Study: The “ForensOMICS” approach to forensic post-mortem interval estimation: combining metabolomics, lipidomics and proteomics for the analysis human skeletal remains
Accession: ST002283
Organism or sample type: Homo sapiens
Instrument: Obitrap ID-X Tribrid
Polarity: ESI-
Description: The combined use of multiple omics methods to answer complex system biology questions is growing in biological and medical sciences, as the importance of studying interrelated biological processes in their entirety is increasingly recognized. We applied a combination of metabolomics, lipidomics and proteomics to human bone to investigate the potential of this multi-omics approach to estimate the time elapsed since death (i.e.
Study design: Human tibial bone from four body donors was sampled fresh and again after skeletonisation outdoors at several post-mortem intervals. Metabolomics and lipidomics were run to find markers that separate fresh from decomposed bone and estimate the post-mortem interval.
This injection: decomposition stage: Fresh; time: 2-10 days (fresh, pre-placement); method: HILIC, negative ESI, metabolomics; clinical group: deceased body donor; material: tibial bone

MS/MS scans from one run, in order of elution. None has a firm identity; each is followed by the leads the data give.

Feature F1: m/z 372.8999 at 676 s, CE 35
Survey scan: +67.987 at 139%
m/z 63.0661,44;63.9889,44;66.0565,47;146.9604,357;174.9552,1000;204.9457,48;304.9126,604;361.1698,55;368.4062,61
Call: Likely inorganic or metal-containing ion.

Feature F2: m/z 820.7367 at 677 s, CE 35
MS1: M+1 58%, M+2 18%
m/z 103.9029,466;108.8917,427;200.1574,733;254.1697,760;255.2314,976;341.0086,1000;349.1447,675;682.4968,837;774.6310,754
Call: Ion formula probably C51H98NO6-.

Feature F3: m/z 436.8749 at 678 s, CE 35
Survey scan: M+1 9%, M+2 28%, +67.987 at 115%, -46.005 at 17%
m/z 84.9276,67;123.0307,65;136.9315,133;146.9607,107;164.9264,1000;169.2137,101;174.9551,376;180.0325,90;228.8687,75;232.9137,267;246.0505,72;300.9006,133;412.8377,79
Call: Likely inorganic or metal-containing ion.

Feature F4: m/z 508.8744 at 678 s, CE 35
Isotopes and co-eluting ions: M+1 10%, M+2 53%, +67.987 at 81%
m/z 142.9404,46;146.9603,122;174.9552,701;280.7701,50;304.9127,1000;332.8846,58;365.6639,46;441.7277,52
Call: Likely inorganic or metal-containing ion.

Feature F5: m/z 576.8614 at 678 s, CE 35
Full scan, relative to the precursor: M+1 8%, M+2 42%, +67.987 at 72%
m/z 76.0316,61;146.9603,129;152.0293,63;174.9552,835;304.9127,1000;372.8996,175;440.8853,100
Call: Likely inorganic or metal-containing ion.

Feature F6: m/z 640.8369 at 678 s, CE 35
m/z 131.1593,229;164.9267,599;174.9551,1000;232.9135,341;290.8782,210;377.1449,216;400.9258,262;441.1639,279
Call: Likely inorganic or metal-containing ion. The spectrum may be mixed.

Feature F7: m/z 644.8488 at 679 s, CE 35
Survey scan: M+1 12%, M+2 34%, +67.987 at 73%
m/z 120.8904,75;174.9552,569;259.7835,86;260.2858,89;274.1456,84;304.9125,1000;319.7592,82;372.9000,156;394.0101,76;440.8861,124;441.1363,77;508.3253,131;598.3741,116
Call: Likely inorganic or metal-containing ion.

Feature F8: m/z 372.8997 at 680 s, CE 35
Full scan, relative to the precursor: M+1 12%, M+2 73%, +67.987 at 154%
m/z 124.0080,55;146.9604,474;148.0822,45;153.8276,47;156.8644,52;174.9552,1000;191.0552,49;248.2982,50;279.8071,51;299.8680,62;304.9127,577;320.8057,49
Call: Likely inorganic or metal-containing ion.

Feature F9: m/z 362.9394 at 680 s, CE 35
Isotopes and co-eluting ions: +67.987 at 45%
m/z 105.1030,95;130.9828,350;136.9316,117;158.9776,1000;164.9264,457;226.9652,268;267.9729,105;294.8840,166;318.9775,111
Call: Likely inorganic or metal-containing ion.

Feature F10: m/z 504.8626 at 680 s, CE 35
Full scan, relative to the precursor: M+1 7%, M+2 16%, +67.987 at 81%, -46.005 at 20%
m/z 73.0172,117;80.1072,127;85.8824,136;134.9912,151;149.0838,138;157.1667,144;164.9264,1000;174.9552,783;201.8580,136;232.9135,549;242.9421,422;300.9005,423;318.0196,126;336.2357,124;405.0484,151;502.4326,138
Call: Likely inorganic or metal-containing ion.

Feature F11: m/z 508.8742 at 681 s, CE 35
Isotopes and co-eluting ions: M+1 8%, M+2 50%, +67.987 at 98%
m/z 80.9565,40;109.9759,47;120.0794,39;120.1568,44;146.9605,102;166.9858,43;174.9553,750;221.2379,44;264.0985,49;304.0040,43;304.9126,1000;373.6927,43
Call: Likely inorganic or metal-containing ion.

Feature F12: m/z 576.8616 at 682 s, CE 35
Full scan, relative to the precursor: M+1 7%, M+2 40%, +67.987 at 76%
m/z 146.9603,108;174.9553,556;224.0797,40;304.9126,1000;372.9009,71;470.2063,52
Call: Likely inorganic or metal-containing ion.

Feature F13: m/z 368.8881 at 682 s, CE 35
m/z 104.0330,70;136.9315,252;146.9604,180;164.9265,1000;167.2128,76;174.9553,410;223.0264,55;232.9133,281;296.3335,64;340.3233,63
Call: Likely inorganic or metal-containing ion. The spectrum may be mixed.

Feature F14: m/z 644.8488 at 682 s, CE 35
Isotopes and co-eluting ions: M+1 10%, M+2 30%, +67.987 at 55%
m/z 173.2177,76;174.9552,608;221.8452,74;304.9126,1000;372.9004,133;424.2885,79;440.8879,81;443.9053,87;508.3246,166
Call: Likely inorganic or metal-containing ion.

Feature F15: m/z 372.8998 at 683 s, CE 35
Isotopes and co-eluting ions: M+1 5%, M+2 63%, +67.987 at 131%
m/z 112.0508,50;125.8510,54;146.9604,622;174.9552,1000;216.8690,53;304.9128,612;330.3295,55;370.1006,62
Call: Likely inorganic or metal-containing ion.

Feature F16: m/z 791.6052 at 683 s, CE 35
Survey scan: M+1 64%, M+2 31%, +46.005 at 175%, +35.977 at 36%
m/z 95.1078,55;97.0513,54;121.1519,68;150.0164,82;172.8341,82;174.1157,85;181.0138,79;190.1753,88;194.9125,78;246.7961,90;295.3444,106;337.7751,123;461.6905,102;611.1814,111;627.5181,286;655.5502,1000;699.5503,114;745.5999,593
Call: Precursor loses CH2O2 to 745.5999. No formula scored well. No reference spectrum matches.

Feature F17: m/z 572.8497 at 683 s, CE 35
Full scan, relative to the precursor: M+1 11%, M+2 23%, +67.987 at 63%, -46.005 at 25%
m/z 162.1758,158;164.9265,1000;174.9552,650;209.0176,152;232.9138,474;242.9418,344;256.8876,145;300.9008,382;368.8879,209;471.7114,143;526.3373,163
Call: Likely inorganic or metal-containing ion.

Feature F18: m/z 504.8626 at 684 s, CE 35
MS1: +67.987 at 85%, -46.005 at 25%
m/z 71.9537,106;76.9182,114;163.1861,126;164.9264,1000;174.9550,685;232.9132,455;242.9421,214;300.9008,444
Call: Likely inorganic or metal-containing ion.

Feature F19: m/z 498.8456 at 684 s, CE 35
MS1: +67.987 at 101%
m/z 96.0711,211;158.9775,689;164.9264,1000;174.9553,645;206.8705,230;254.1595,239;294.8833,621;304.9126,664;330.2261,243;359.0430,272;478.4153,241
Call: Likely inorganic or metal-containing ion.
